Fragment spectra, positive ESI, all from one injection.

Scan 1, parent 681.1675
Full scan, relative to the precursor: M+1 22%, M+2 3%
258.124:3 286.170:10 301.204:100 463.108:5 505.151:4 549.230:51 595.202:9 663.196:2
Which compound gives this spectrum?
Best ion formula, uncertain: C30H33O18+. A better scan would help confirm this. Some main peaks are unassigned, so the spectrum may be mixed. It comes off at 61.3 min. Collision energy 35.

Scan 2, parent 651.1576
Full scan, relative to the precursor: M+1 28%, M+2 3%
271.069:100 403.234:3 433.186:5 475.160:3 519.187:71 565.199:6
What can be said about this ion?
Composition C29H31O17+; not identified further. A better scan would help confirm this. Some main peaks are unassigned, so the spectrum may be mixed. It comes off at 62.5 min. Collision energy 35.

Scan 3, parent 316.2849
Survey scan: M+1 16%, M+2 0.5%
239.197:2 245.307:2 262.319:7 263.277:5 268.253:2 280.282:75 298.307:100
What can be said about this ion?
Best ion formula, uncertain: C18H38NO3+. A better scan would help confirm this. Some main peaks are unassigned, so the spectrum may be mixed. It comes off at 63.7 min. Collision energy 35.

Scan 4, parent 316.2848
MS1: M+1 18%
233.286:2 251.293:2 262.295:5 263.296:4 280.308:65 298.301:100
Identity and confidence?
Best ion formula, uncertain: C18H38NO3+. A better scan would help confirm this. Some main peaks are unassigned, so the spectrum may be mixed. It comes off at 64.4 min. Collision energy 35.

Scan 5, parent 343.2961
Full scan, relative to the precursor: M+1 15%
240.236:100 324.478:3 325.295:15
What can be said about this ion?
Best ion formula, uncertain: C19H39N2O3+. Some main peaks are unassigned, so the spectrum may be mixed. It comes off at 65.3 min. Collision energy 35.

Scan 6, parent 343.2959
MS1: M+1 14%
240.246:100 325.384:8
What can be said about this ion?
Composition C19H39N2O3+; not identified further. A better scan would help confirm this. It comes off at 65.3 min. Collision energy 35.

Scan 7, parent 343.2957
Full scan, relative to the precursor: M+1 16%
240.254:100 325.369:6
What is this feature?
Composition C19H39N2O3+; not identified further. A better scan would help confirm this. It comes off at 65.4 min. Collision energy 35.

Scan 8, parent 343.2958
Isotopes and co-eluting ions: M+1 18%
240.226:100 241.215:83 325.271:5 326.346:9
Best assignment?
Composition C19H39N2O3+; not identified further. Some main peaks are unassigned, so the spectrum may be mixed. It comes off at 65.4 min. Collision energy 35.

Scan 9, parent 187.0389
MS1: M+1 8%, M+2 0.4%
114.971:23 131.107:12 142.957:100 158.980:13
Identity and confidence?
Reads as inorganic or metal-containing ion. It comes off at 66.4 min. Collision energy 35.

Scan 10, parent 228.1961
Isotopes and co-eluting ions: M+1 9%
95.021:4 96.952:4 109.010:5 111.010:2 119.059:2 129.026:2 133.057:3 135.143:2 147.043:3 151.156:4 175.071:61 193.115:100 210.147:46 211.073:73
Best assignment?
Best ion formula, uncertain: C13H26NO2+. A better scan would help confirm this. Some main peaks are unassigned, so the spectrum may be mixed. It comes off at 69.9 min. Collision energy 35.

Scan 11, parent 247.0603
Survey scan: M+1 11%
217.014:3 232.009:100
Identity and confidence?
Best ion formula, uncertain: C13H11O5+. Some main peaks are unassigned, so the spectrum may be mixed. It comes off at 70.8 min. Collision energy 35.

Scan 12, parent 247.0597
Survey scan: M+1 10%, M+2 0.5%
217.019:3 232.037:100[C12H8O5+•]
Which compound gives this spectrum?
[M+H]+ of C13H10O5; best candidate, uncertain: Isopimpinellin, COc1c2ccoc2c(OC)c2oc(=O)ccc12. It comes off at 71.2 min. Collision energy 35.
Chance of each structure for C13H10O5 [M+H]+: Isopimpinellin, COc1c2ccoc2c(OC)c2oc(=O)ccc12, p=53%; 5,6-dimethoxyfuro[2,3-h]chromen-2-one, COc1c(OC)c2occc2c2oc(=O)ccc12, p=7%; 4,9-dimethoxyfuro[3,2-g]chromen-5-one, COc1c2occc2c(OC)c2c(=O)ccoc12, p=5%; 4,9-dimethoxyfuro[2,3-g]chromen-6-one, COc1c2ccc(=O)oc2c(OC)c2ccoc12, p=5%; 3,4-dimethoxyfuro[3,2-g]chromen-7-one, COc1coc2cc3oc(=O)ccc3c(OC)c12, p=5%; other, p=25%

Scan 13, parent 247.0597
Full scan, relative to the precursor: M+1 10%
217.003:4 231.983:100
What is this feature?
Composition C13H11O5+; not identified further. A better scan would help confirm this. Some main peaks are unassigned, so the spectrum may be mixed. It comes off at 71.2 min. Collision energy 35.

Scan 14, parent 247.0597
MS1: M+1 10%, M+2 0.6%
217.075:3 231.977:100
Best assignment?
Composition C13H11O5+; not identified further. A better scan would help confirm this. Some main peaks are unassigned, so the spectrum may be mixed. It comes off at 71.3 min. Collision energy 35.

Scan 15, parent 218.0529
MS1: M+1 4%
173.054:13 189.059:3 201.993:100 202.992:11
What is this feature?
Best ion formula, uncertain: C12H9O4+. The selected precursor is its M+1 isotope peak. It comes off at 71.8 min. Collision energy 35.

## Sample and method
Listed for the study as a whole: Petroselinum crispum, blank sample
MS platform: LTQ-FT (Thermo Fisher Scientific)
This injection: treatment: cultivation shelf grown, 34S labeled; cultivar: Paramount; tissue: shoot; organism: Petroselinum crispum
Dataset: LC-MS analysis of parsley
Accession: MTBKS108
